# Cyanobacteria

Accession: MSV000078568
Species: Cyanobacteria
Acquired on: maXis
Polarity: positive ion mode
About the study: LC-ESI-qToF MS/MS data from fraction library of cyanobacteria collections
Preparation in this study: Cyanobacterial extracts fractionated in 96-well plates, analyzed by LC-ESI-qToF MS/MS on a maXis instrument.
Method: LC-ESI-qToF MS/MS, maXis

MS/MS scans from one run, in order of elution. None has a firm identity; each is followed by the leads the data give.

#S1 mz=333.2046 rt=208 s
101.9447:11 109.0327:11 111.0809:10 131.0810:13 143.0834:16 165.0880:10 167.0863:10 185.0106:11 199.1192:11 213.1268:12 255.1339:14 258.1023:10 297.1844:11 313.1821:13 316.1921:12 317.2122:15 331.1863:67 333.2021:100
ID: Ion formula probably C20H29O4+. This scan alone may not settle the call.

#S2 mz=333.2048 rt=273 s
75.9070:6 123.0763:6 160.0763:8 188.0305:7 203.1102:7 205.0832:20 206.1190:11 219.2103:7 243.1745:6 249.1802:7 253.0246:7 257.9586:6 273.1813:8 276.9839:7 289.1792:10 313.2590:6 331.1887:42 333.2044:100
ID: Ion formula probably C18H30NaO4+. This ion alone may not settle the call.

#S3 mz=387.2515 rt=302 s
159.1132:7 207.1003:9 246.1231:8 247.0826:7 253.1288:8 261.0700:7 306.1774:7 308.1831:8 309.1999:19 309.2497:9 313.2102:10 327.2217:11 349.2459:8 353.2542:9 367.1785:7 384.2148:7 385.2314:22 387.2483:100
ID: The ion is C22H36NaO4+. This scan alone may not settle the call.

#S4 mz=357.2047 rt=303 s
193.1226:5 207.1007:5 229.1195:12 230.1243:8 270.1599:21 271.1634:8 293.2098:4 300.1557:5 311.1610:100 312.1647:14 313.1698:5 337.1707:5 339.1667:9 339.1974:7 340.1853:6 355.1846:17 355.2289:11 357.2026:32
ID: Ion formula probably C20H30NaO4+. This scan alone may not settle the call. (p = 0.71).
Peak formulas, by exact mass: 193.1226 C12H17O2+; 311.1610 C18H24NaO3+; 357.2026 C20H30NaO4+ (precursor)

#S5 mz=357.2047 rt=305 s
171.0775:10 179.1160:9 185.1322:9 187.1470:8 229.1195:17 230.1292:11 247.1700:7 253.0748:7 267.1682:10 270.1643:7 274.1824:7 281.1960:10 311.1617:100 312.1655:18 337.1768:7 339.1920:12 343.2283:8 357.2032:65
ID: Ion formula probably C20H30NaO4+. This scan alone may not settle the call. (p = 0.71).
Peak formulas, by exact mass: 171.0775 C10H12NaO+; 185.1322 C14H17+; 247.1700 C16H23O2+; 311.1617 C18H24NaO3+; 339.1920 C20H28NaO3+; 357.2032 C20H30NaO4+ (precursor)

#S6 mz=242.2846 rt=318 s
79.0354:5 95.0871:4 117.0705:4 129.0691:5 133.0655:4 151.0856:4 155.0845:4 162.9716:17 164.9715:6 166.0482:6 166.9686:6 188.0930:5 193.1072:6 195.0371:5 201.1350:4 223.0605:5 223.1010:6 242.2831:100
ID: Ion formula probably C16H36N+. This scan alone may not settle the call.

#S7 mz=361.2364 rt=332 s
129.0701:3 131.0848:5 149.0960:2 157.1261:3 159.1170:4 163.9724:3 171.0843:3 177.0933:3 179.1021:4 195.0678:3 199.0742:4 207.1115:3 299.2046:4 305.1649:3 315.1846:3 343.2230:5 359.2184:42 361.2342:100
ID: Ion formula probably C22H33O4+. This scan alone may not settle the call.

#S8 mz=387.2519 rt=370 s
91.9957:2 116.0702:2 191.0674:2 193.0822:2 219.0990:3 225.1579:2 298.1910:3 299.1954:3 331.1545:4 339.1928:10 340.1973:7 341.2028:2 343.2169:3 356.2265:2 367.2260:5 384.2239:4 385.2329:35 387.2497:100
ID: Ion formula probably C24H35O4+. This scan alone may not settle the call.

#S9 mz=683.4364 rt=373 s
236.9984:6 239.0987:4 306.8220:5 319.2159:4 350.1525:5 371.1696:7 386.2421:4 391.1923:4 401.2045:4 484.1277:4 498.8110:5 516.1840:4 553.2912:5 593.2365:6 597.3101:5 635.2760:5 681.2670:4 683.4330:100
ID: Ion formula probably C35H64NaO11+. This ion alone may not settle the call.

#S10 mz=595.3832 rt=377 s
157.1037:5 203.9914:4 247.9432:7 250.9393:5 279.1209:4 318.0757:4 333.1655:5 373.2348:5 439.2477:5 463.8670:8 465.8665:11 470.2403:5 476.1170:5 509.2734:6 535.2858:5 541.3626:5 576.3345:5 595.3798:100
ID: Ion formula probably C31H56NaO9+. This ion alone may not settle the call.

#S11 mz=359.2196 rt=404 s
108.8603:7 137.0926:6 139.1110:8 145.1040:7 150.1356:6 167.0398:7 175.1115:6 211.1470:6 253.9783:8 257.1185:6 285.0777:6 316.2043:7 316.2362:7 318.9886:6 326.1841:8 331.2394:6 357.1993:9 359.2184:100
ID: The ion is C20H32NaO4+. This scan alone may not settle the call.

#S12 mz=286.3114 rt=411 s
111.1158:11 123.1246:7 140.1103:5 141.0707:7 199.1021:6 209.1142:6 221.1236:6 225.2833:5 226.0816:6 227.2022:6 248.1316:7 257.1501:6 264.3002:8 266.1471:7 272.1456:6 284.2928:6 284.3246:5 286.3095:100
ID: Ion formula probably C18H40NO+. This scan alone may not settle the call.

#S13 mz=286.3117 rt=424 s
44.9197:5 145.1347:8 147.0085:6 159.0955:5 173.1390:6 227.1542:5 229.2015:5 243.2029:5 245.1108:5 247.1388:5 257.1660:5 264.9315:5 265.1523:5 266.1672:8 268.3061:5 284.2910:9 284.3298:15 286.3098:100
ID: The ion is C18H40NO+. This scan alone may not settle the call.

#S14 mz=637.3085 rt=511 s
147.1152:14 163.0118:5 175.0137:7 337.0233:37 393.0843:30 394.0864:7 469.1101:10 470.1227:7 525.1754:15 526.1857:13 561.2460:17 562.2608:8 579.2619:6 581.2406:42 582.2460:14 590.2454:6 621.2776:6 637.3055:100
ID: Ion formula probably C33H51O8P2+. This scan alone may not settle the call. (p = 0.73).
Candidates for C33H50O8P2 [M+H]+, with the chance of each: CC(C)(C)c1ccc(OP2(=O)OCC3(CO2)COP(=O)(Oc2ccc(C(C)(C)C)cc2C(C)(C)C)OC3)c(C(C)(C)C)c1: 0.30; none of these: 0.70
Peak formulas, by exact mass: 147.1152 C11H15+; 175.0137 C6H8O4P+; 393.0843 C15H23O8P2+; 525.1754 C25H35O8P2+; 561.2460 C30H43O6P2+; 579.2619 C30H45O7P2+; 581.2406 C29H43O8P2+; 621.2776 C32H47O8P2+; 637.3055 C33H51O8P2+ (precursor)

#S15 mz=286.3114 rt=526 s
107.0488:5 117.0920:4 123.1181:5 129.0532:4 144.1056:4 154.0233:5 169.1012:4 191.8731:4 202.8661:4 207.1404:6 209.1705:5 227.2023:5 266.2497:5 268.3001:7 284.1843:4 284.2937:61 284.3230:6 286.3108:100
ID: Ion formula probably C18H40NO+.

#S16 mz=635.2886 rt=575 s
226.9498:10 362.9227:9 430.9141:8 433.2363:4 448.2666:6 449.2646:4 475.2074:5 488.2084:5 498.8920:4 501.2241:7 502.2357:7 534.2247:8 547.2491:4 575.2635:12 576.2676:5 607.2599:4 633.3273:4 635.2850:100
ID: Ion formula probably C37H39N4O6+. This ion alone may not settle the call.

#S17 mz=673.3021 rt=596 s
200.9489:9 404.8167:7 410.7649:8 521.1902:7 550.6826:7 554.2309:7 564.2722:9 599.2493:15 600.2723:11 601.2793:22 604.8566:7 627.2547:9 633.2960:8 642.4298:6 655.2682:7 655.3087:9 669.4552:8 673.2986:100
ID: C38H42N4NaO6+; most likely C38H42N4O6 as [M+Na]+. No structure assigned. This scan alone may not settle the call. (p = 0.86).
Peak formulas, by exact mass: 600.2723 C37H39NNaO5+; 627.2547 C36H36N4NaO5+; 633.2960 C37H42N2NaO6+; 673.2986 C38H42N4NaO6+ (precursor)

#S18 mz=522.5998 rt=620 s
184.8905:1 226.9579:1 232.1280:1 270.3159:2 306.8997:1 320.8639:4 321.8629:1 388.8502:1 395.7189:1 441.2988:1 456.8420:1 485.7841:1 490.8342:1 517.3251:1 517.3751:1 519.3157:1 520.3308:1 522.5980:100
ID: Ion formula probably C36H76N+. This scan alone may not settle the call.

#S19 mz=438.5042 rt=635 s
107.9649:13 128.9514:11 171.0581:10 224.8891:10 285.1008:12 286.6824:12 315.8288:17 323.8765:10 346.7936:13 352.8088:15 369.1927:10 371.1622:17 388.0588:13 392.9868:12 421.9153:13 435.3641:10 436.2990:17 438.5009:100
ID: Ion formula probably C30H64N+. This scan alone may not settle the call.

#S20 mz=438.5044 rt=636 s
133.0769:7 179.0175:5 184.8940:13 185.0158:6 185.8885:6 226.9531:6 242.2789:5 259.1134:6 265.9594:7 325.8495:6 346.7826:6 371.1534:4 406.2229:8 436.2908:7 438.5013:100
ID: Ion formula probably C30H64N+. This scan alone may not settle the call.

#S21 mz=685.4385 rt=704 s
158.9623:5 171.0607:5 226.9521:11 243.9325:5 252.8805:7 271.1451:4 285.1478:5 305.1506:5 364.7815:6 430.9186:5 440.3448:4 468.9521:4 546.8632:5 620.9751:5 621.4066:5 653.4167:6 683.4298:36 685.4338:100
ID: The ion is C42H63NaO4P+. This ion alone may not settle the call.

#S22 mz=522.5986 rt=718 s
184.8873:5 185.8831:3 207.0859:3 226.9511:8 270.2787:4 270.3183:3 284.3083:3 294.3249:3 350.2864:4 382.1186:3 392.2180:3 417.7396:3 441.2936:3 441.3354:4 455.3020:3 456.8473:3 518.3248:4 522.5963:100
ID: Ion formula probably C36H76N+. This scan alone may not settle the call.

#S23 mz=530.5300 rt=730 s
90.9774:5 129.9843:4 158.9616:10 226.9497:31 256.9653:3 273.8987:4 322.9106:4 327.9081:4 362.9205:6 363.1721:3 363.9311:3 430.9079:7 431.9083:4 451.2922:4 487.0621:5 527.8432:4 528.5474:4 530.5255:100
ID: Ion formula probably C34H69NNaO+. This ion alone may not settle the call.

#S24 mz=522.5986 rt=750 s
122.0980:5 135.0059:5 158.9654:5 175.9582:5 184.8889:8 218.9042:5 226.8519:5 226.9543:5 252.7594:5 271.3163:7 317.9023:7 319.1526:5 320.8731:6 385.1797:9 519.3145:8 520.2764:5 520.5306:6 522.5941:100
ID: Ion formula probably C36H76N+. This scan alone may not settle the call.
